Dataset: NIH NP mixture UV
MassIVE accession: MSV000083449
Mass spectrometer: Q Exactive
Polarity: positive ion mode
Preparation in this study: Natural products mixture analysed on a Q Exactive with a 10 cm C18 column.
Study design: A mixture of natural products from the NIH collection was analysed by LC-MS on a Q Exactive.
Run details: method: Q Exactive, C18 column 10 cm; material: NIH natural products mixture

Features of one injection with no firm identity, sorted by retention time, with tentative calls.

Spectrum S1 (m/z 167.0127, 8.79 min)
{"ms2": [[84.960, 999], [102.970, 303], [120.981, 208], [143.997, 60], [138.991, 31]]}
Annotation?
Reads as inorganic or metal-containing ion.

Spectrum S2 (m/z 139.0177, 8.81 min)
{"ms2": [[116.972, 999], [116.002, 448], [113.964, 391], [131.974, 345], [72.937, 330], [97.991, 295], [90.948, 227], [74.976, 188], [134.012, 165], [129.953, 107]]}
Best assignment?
Reads as inorganic or metal-containing ion.

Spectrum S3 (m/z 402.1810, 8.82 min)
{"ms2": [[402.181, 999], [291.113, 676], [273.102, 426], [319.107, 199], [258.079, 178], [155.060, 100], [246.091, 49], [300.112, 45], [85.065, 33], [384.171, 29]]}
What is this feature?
Ion C24H24N3O3+, likely [M+H]+ of C24H23N3O3; structure open. Likely class: Harmala alkaloids.
Fragment ions: 402.181 C24H24N3O3+ (precursor) | 384.171 C24H22N3O2+ (H2O lost) | 319.107 C19H15N2O3+ (C5H9N lost) | 300.112 C19H14N3O+ | 291.113 C18H15N2O2+ | 273.102 C18H13N2O+ | 258.079 C17H10N2O+• | 246.091 C17H12NO+ | 155.060 C10H7N2+ | 85.065 C5H9O+
Candidates for C24H23N3O3 [M+H]+, with the chance of each: COc1ccccc1-c1nc(C(=O)NCC2CCCO2)cc2c1[nH]c1ccccc12 (0.17) | COc1cccc(-c2nc(C(=O)NCC3CCCO3)cc3c2[nH]c2ccccc23)c1 (0.09) | something else (0.74)

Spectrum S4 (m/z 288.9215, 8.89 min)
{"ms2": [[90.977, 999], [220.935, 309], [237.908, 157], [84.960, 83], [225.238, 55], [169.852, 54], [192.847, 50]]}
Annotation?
Reads as inorganic or metal-containing ion.

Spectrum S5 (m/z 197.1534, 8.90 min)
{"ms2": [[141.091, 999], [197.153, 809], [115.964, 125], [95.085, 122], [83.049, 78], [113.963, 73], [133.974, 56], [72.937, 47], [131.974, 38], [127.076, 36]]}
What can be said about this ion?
Ion C12H21O2+, likely [M+H]+ of C12H20O2; structure open.
Fragment ions: 197.153 C12H21O2+ (precursor) | 141.091 C8H13O2+ (C4H8 lost) | 95.085 C7H11+ | 83.049 C5H7O+
Candidates for C12H20O2 [M+H]+, with the chance of each: 2-tert-butyl-5,5-dimethylcyclohexane-1,3-dione, CC1(C)CC(=O)C(C(C)(C)C)C(=O)C1 (0.44) | 5,5-dimethyl-3-(2-methylpropoxy)cyclohex-2-en-1-one, CC(C)COC1=CC(=O)CC(C)(C)C1 (0.06) | something else (0.50)

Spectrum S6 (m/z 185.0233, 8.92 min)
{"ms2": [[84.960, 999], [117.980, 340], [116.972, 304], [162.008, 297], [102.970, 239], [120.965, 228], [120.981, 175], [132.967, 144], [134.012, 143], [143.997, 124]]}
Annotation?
Reads as inorganic or metal-containing ion.

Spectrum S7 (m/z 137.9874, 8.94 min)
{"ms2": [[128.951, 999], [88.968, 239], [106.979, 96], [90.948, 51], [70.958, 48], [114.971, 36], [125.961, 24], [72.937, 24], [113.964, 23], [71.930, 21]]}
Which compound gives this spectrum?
Reads as inorganic or metal-containing ion.

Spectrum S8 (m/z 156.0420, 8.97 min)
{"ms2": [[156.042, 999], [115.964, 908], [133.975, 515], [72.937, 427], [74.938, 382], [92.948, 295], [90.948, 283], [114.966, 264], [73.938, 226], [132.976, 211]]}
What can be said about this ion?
Reads as inorganic or metal-containing ion.

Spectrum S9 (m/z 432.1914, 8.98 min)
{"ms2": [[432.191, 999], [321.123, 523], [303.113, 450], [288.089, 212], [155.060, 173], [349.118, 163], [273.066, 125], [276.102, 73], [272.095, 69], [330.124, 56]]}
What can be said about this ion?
[M+H]+ of C25H25N3O4; a weak lead is COc1ccc(-c2nc(C(=O)NCC3CCCO3)cc3c2[nH]c2ccccc23)c(OC)c1 or something close to it.
Fragment ions: 432.191 C25H26N3O4+ (precursor) | 349.118 C20H17N2O4+ (C5H9N lost) | 330.124 C20H16N3O2+ | 321.123 C19H17N2O3+ | 303.113 C19H15N2O2+ | 288.089 C18H12N2O2+• | 276.102 C18H14NO2+ | 273.066 C17H9N2O2+ | 272.095 C18H12N2O+• | 155.060 C10H7N2+
Candidates for C25H25N3O4 [M+H]+, with the chance of each: COc1ccc(OC)c(-c2nc(C(=O)NCC3CCCO3)cc3c2[nH]c2ccccc23)c1 (0.22) | COc1ccc(-c2nc(C(=O)NCC3CCCO3)cc3c2[nH]c2ccccc23)c(OC)c1 (0.19) | something else (0.59)

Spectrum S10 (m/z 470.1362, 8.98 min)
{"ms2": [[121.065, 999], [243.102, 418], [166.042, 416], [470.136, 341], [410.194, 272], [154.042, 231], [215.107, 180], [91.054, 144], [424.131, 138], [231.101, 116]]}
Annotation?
Tentatively Cc1cc(OCC(=O)NC(Cc2ccc(Cl)cc2)C(=O)O)c2c3c(c(=O)oc2c1)CCCC3 (C25H24ClNO6, [M+H]+).
Fragment ions: 470.136 C25H25ClNO6+ (precursor) | 424.131 C24H23ClNO4+ (CH2O2 lost) | 243.102 C15H15O3+ | 231.101 C14H15O3+ | 215.107 C14H15O2+ | 166.042 C9H9ClN+ | 154.042 C8H9ClN+ | 121.065 C8H9O+ | 91.054 C7H7+
Candidates for C25H24ClNO6 [M+H]+, with the chance of each: Cc1cc(OCC(=O)NC(Cc2ccc(Cl)cc2)C(=O)O)c2c3c(c(=O)oc2c1)CCCC3 (0.50) | something else (0.50)

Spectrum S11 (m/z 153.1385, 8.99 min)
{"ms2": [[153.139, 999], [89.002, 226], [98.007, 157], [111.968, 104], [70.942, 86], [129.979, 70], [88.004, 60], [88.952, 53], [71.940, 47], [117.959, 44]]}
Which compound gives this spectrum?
Best ion formula, uncertain: C9H17N2+. This spectrum alone may not be enough to confirm it.

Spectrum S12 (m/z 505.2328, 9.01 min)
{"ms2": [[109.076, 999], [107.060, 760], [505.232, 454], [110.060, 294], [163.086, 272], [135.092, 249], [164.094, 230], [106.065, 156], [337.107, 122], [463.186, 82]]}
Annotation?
Candidate ion formulas, none certain: C29H33N2O6+ 0.85. Assuming C29H33N2O6+: fragment formulas: 463.186 C26H27N2O6+, 337.107 C20H17O5+, 163.086 C9H11N2O+, 135.092 C8H11N2+, 110.060 C6H8NO+, 109.076 C6H9N2+, 107.060 C6H7N2+, 106.065 C7H8N+.

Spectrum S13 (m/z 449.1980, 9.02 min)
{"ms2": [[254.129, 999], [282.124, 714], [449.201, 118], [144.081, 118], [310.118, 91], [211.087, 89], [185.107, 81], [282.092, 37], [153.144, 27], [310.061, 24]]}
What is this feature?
Ion C25H26FN4O3+, likely [M+H]+ of C25H25FN4O3; structure open.
Fragment ions: 449.201 C25H26FN4O3+ (precursor) | 310.118 C17H16N3O3+ | 282.124 C16H16N3O2+ | 211.087 C13H11N2O+ | 185.107 C12H13N2+
Candidates for C25H25FN4O3 [M+H]+, with the chance of each: CC(C(=O)NCCc1ccc(F)cc1)N1C(=O)N2CCc3c([nH]c4ccccc34)C2(C)C1=O (0.30) | CC(C(=O)NCCc1ccccc1F)N1C(=O)N2CCc3c([nH]c4ccccc34)C2(C)C1=O (0.27) | something else (0.43)

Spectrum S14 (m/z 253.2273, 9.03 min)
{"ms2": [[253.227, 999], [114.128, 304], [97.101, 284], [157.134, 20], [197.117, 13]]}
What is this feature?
Tentatively 1,3-bis(cyclohexylmethyl)urea, O=C(NCC1CCCCC1)NCC1CCCCC1 (C15H28N2O, [M+H]+).
Fragment ions: 253.227 C15H29N2O+ (precursor) | 157.134 C8H17N2O+ (C7H12 lost) | 114.128 C7H16N+ | 97.101 C7H13+
Candidates for C15H28N2O [M+H]+, with the chance of each: 1,3-bis(cyclohexylmethyl)urea, O=C(NCC1CCCCC1)NCC1CCCCC1 (0.51) | something else (0.49)

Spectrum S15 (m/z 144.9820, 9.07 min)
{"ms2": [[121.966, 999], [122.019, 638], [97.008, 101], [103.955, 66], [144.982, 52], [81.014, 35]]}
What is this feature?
Reads as inorganic or metal-containing ion.

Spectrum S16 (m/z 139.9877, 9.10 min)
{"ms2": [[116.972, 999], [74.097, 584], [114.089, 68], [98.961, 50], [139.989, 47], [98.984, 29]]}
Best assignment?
Reads as inorganic or metal-containing ion.

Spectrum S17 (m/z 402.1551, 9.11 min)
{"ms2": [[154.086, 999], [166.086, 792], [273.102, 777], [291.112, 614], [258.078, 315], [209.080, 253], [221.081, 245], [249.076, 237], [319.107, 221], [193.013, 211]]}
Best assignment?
Tentatively COc1cc(NC(=O)COc2cc(O)c3c(c2)OC(C)(C)CC3=O)cc(OC)c1 (C21H23NO7, [M+H]+).
Fragment ions: 249.076 C13H13O5+ | 221.081 C12H13O4+ | 209.080 C11H13O4+ | 193.013 C9H5O5+ | 166.086 C9H12NO2+ | 154.086 C8H12NO2+
Candidates for C21H23NO7 [M+H]+, with the chance of each: COc1cc(NC(=O)COc2cc(O)c3c(c2)OC(C)(C)CC3=O)cc(OC)c1 (0.69) | COc1ccc(OC)c(NC(=O)COc2cc(O)c3c(c2)OC(C)(C)CC3=O)c1 (0.09) | something else (0.22)

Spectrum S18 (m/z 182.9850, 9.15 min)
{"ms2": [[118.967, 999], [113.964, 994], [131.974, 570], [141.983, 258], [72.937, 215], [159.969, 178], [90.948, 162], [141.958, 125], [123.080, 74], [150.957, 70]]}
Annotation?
Reads as inorganic or metal-containing ion.

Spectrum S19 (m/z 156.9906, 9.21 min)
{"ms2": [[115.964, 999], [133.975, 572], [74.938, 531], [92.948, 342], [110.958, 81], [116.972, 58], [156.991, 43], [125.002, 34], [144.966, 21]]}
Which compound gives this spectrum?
Reads as inorganic or metal-containing ion.

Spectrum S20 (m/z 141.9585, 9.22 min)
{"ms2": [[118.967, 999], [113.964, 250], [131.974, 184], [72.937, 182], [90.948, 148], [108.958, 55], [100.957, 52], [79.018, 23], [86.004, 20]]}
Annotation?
Probably not a sample metabolite as such: chromium adduct ion, CrC2H4NO3+.

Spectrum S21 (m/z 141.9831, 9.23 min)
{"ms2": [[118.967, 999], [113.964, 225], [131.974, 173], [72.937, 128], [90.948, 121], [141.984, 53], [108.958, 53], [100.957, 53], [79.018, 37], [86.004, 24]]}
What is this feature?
Reads as inorganic or metal-containing ion.

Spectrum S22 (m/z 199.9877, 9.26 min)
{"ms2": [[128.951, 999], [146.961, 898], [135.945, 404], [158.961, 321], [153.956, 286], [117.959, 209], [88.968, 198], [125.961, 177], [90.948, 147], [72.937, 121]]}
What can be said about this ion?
Reads as inorganic or metal-containing ion.

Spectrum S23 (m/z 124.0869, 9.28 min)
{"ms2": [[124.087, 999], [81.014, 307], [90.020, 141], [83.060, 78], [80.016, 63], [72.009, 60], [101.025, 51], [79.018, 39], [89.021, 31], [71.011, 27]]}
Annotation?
Ion C6H10N3+, likely [M+H]+ of C6H9N3; structure open.

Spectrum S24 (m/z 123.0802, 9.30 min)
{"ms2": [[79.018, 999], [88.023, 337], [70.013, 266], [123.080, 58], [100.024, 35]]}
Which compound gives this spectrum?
Ion C8H11O+, likely [M+H]+ of C8H10O; structure open.
Fragment ions: 123.080 C8H11O+ (precursor) | 79.018 C5H3O+ (C3H8 lost)
Candidates for C8H10O [M+H]+, with the chance of each: 4-Methylbenzyl alcohol, Cc1ccc(CO)cc1 (0.26) | something else (0.74)

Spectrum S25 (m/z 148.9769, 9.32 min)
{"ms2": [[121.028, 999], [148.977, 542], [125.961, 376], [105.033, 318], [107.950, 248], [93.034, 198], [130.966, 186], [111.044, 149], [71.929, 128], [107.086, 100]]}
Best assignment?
Probably not a sample metabolite as such: iron adduct ion, FeC2H7NO3+.

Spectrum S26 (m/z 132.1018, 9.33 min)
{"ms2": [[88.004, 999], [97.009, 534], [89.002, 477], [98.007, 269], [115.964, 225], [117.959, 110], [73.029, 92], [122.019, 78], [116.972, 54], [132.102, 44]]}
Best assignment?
Composition C6H14NO2+; not identified further. Some main peaks are unassigned, so the spectrum may be mixed.

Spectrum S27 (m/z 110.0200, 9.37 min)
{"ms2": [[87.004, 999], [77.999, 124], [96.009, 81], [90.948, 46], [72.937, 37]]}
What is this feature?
Probably not a sample metabolite as such: magnesium adduct ion, MgC2H4N3O+.

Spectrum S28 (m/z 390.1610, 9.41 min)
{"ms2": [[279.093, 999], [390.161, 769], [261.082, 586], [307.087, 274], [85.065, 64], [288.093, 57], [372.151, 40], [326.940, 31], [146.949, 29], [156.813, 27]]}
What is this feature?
Ion C23H21FN3O2+, likely [M+H]+ of C23H20FN3O2; structure open. Likely class: Harmala alkaloids.
Fragment ions: 390.161 C23H21FN3O2+ (precursor) | 372.151 C23H19FN3O+ (H2O lost) | 307.087 C18H12FN2O2+ (C5H9N lost) | 288.093 C18H11FN3+ | 279.093 C17H12FN2O+ | 261.082 C17H10FN2+ | 85.065 C5H9O+
Candidates for C23H20FN3O2 [M+H]+, with the chance of each: O=C(NCC1CCCO1)c1cc2c([nH]c3ccccc32)c(-c2ccc(F)cc2)n1 (0.30) | something else (0.70)

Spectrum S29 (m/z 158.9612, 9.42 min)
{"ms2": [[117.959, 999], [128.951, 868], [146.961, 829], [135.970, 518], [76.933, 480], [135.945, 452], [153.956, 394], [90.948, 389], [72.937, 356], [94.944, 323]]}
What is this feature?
Reads as inorganic or metal-containing ion.

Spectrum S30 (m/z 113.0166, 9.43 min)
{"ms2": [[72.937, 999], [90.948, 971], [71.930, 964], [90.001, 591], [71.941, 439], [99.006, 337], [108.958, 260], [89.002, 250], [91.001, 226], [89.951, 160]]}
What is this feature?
Unassigned.
